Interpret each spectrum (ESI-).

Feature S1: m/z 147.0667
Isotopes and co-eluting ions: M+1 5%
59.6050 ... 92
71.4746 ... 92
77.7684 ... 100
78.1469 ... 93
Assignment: The ion is C6H11O4-. A better scan would help confirm this. Much of the strong signal is not assigned to this ion. RT = 48.3 min CE 37.

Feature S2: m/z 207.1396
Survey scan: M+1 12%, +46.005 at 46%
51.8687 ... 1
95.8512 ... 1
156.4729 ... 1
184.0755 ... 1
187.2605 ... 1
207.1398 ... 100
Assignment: The ion is C13H19O2-. A better scan would help confirm this. RT = 48.4 min CE 37.

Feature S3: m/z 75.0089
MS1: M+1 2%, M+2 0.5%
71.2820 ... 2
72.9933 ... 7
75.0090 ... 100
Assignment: The ion is C2H3O3-. May be an in-source fragment. RT = 48.4 min CE 37.

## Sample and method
Source: Mus musculus
Acquired on: Thermo Q Exactive Plus Orbitrap
This injection: genotype: wild type; time: 60 min after glutamine; treatment: 5 mM glutamine resupply after glutamine-free medium; material: primary hepatocytes; chromatography: Other; HILICpak VT50 2D column (150 mm x 2.0 mm, 5 µm particle size, Shodex, Japan)
Project: GLS2KO vs WT mouse hepatocytes
Repository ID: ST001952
